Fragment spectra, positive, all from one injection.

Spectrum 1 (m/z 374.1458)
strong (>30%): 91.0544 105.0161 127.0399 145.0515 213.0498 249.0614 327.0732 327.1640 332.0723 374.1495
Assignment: By mass alone: 91.0544 C7H7+. Often a marker: 91.0544 (benzyl or tropylium); isomers are possible. tR 137 s.

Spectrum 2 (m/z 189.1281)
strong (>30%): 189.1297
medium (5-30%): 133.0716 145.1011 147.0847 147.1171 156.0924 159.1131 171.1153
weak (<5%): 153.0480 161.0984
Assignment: Neutral losses: C2H2O to 147.1171. By mass alone: 147.1171 C11H15+, 145.1011 C11H13+. tR 137 s.

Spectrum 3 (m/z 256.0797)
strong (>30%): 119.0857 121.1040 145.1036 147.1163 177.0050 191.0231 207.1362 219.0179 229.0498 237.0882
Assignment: Not annotated. tR 138 s.

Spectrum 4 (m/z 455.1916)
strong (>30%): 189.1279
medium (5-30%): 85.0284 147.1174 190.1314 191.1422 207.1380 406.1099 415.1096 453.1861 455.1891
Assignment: Ion formula probably C22H31O10+. tR 138 s.
Annotated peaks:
  85.0284 C4H5O2+
  147.1174 C11H15+
  189.1279 C13H17O+
  191.1422 C13H19O+
  207.1380 C13H19O2+
  455.1891 C22H31O10+ precursor

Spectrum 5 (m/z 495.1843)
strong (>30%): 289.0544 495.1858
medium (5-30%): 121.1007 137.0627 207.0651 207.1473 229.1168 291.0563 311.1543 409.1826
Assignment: C22H32NaO11+; most likely C22H32O11 as [M+Na]+. No structure assigned. This scan alone may not settle the call. tR 139 s.
Annotated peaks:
  121.1007 C9H13+
  207.0651 C11H11O4+
  409.1826 C19H30NaO8+ (loss of C3H2O3)
  495.1858 C22H32NaO11+ precursor

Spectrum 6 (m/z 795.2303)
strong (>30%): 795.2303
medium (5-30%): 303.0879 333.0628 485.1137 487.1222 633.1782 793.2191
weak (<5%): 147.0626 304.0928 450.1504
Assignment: Ion formula probably C34H44NaO20+. tR 139 s.
Annotated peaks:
  303.0879 C16H15O6+
  333.0628 C16H13O8+
  633.1782 C28H34NaO15+
  795.2303 C34H44NaO20+ precursor

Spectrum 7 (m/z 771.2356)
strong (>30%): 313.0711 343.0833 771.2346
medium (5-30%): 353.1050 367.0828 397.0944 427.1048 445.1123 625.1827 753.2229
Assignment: [M+H]+ of C34H42O20; a weak lead is 7-O-[alpha-rhamnosyl-(1->2)-glucosyl]isoscoparin, COc1cc(-c2cc(=O)c3c(O)c(C4OC(CO)C(O)C(O)C4O)c(OC4OC(CO)C(O)C(O)C4OC4OC(C)C(O)C(O)C4O)cc3o2)ccc1O or something close to it. Likely class: Flavonoids. tR 140 s.
Annotated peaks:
  313.0711 C17H13O6+
  343.0833 C18H15O7+
  353.1050 C13H21O11+
  367.0828 C20H15O7+
  445.1123 C22H21O10+
  753.2229 C34H41O19+ (loss of H2O)
  771.2346 C34H43O20+ precursor

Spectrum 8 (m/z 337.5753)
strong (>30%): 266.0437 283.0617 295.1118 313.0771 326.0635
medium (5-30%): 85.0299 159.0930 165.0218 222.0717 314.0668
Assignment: Unknown. tR 140 s.

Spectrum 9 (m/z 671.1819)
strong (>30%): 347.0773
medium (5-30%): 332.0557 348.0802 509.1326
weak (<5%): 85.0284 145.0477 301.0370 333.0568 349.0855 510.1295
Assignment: C29H35O18+; most likely C29H34O18 as [M+H]+. No structure assigned. Likely class: Flavonoids. tR 141 s.
Annotated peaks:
  347.0773 C17H15O8+
Structure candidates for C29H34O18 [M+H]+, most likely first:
  COc1cc(-c2oc3cc(O)c(OC)c(O)c3c(=O)c2OC2OC(COC3OC(CO)C(O)C(O)C3O)C(O)C(O)C2O)ccc1O 0.08
  Limocitrin 3-O-sophoroside, COc1cc(-c2oc3c(OC)c(O)cc(O)c3c(=O)c2OC2OC(CO)C(O)C(O)C2OC2OC(CO)C(O)C(O)C2O)ccc1O 0.03
  COc1cc(-c2oc3c(OC)c(O)cc(O)c3c(=O)c2OC2OC(COC3OC(CO)C(O)C(O)C3O)C(O)C(O)C2O)ccc1O (in silico) 0.03
  none of these 0.86

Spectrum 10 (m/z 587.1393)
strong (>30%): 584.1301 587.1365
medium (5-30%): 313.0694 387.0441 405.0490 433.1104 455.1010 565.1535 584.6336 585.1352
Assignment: Ion formula probably C26H28NaO14+. This scan alone may not settle the call. tR 145 s.

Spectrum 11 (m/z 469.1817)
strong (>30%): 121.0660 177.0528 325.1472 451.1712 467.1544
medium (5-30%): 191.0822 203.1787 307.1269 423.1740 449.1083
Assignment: Neutral losses: H2O to 451.1712, CH2O2 to 423.1740, C6H10O5 to 307.1269. tR 149 s.

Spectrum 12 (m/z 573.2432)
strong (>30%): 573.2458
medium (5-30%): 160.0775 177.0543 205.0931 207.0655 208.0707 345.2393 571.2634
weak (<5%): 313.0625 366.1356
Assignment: Ion formula probably C29H37N2O10+. This scan alone may not settle the call. tR 150 s.
Annotated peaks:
  177.0543 C10H9O3+
  207.0655 C11H11O4+
  366.1356 C21H20NO5+
  573.2458 C29H37N2O10+ precursor

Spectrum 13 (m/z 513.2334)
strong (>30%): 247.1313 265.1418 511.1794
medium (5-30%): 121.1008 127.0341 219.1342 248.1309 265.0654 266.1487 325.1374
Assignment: Ion formula C25H37O11+; adduct and structure open. This scan alone may not settle the call. tR 150 s.

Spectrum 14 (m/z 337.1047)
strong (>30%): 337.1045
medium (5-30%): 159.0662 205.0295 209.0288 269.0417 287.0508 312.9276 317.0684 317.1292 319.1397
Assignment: Neutral losses: C5H8 to 269.0417. tR 150 s.

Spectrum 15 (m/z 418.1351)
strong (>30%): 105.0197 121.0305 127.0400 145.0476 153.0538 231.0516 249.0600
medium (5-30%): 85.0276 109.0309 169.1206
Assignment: Ion formula C17H24NO11+; adduct and structure open. tR 153 s.
Annotated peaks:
  85.0276 C4H5O2+
  127.0400 C6H7O3+
  153.0538 C8H9O3+
  169.1206 C10H17O2+
  231.0516 C9H11O7+
  249.0600 C9H13O8+

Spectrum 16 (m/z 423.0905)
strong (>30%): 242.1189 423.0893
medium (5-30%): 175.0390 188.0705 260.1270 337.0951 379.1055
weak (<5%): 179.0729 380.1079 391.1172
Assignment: Ion formula probably C17H20NaO11+. This scan alone may not settle the call. tR 154 s.

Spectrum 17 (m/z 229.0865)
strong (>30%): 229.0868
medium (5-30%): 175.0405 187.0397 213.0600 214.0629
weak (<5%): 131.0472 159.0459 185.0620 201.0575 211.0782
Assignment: Ion formula C14H13O3+; adduct and structure open. This scan alone may not settle the call. tR 155 s.

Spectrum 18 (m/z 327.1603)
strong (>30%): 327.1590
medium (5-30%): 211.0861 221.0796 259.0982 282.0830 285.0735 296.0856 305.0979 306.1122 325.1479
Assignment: Ion formula probably C20H23O4+. This scan alone may not settle the call. tR 158 s.

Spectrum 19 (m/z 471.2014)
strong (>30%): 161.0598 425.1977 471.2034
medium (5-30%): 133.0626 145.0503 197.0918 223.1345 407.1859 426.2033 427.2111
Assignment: [M+H]+ of C26H30O8, probably Limonin, CC1(C)OC2CC(=O)OCC23C1CC(=O)C1(C)C3CCC2(C)C(c3ccoc3)OC(=O)C3OC321. tR 159 s.
Annotated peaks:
  145.0503 C6H9O4+
  161.0598 C10H9O2+
  223.1345 C13H19O3+
  407.1859 C25H27O5+ (loss of CH2O2 + H2O)
  425.1977 C25H29O6+ (loss of CH2O2)
  427.2111 C25H31O6+ (loss of CO2)
  471.2034 C26H31O8+ precursor
Structure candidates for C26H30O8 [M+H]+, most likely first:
  Limonin, CC1(C)OC2CC(=O)OCC23C1CC(=O)C1(C)C3CCC2(C)C(c3ccoc3)OC(=O)C3OC321 0.78
  CC1(C)OC2CC(=O)OCC23C1CC(=O)C1(C)C3CCC2(C)C(c3ccco3)OC(=O)C3OC321 0.04
  CC1(C)OC2CCC(=O)OC23C1CC(=O)C1(C)C3CCC2(C)C(c3ccoc3)OC(=O)C3OC321 0.03
  CC1(O)CC2CC(=O)OCC23C1CC(=O)C1(C)C3CCC2(C)C(c3ccoc3)OC(=O)C3OC321 0.03
  none of these 0.12

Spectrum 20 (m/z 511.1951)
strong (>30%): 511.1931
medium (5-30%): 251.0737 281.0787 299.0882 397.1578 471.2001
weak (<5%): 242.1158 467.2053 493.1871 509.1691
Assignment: Ion formula probably C26H32NaO9+. This scan alone may not settle the call. tR 159 s.
Annotated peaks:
  299.0882 C15H16NaO5+
  467.2053 C25H32NaO7+ (loss of CO2)
  493.1871 C26H30NaO8+ (loss of H2O)
  511.1931 C26H32NaO9+ precursor

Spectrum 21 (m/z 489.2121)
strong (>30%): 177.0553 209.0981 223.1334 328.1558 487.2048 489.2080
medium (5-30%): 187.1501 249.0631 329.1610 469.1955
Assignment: Ion formula probably C26H33O9+. This scan alone may not settle the call. Much of the strong signal is not assigned to this ion. tR 159 s.

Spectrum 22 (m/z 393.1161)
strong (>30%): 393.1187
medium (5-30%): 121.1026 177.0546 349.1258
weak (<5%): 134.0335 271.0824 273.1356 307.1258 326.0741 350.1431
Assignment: Ion formula probably C17H22NaO9+. This scan alone may not settle the call. tR 160 s.

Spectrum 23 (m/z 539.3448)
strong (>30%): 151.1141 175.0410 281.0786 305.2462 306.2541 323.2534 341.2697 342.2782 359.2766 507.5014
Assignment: No annotation. tR 161 s.

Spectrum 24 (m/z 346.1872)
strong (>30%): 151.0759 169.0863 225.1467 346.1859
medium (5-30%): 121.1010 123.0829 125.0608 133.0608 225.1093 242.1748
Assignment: Ion formula probably C16H28NO7+. Another ion of the same compound would help confirm this. tR 162 s.
Annotated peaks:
  121.1010 C9H13+
  125.0608 C7H9O2+
  151.0759 C9H11O2+
  169.0863 C9H13O3+
  225.1467 C13H21O3+
  242.1748 C13H24NO3+
  346.1859 C16H28NO7+ precursor

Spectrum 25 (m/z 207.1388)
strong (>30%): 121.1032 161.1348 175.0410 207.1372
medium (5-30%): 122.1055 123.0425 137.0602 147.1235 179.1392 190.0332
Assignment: Ion formula C13H19O2+; adduct and structure open. This scan alone may not settle the call. tR 162 s.

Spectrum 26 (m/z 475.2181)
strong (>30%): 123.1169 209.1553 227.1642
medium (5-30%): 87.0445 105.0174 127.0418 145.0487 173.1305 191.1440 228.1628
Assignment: C22H35O11+; most likely C22H34O11 as [M+H]+. No structure assigned. tR 165 s.
Annotated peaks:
  87.0445 C4H7O2+
  105.0174 C3H5O4+
  123.1169 C9H15+
  145.0487 C6H9O4+
  191.1440 C13H19O+
  209.1553 C13H21O2+
  227.1642 C13H23O3+

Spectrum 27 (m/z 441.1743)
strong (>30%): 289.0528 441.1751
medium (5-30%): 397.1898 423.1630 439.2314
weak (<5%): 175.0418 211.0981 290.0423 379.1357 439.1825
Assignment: Ion formula probably C19H30NaO10+. This scan alone may not settle the call. tR 165 s.
Annotated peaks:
  211.0981 C11H15O4+
  423.1630 C19H28NaO9+ (loss of H2O)
  441.1751 C19H30NaO10+ precursor

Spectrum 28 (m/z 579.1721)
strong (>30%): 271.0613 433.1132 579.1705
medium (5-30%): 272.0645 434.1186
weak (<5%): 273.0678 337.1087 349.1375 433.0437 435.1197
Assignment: [M+H]+ of C27H30O14; a weak lead is Isorhoifolin, CC1OC(OCC2OC(Oc3cc(O)c4c(=O)cc(-c5ccc(O)cc5)oc4c3)C(O)C(O)C2O)C(O)C(O)C1O or something close to it. tR 166 s.
Annotated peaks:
  271.0613 C15H11O5+
  433.1132 C21H21O10+
  579.1705 C27H31O14+ precursor
Structure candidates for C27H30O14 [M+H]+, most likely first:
  Isorhoifolin, CC1OC(OCC2OC(Oc3cc(O)c4c(=O)cc(-c5ccc(O)cc5)oc4c3)C(O)C(O)C2O)C(O)C(O)C1O 0.68
  none of these 0.32

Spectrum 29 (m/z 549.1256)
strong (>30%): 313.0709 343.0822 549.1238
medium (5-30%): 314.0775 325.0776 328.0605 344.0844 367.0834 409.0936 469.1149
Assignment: Ion formula C25H25O14+; adduct and structure open. This scan alone may not settle the call. tR 167 s.
Annotated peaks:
  313.0709 C17H13O6+
  325.0776 C11H17O11+
  343.0822 C18H15O7+
  469.1149 C24H21O10+ (loss of CH4O4)
  549.1238 C25H25O14+ precursor

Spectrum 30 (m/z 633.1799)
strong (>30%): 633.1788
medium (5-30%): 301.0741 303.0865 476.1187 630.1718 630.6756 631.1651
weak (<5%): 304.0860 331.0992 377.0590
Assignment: Ion formula C28H34NaO15+; adduct and structure open. tR 171 s.

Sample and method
Organism: Citrus sinensis
MS platform: maXis 4G
Preparation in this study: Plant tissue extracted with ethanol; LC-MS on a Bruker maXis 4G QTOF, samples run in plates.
Strain: Hamlin
Hlb disease rating: 1
Material: Leaf
Genotype: rootstock: Swingle
Dataset: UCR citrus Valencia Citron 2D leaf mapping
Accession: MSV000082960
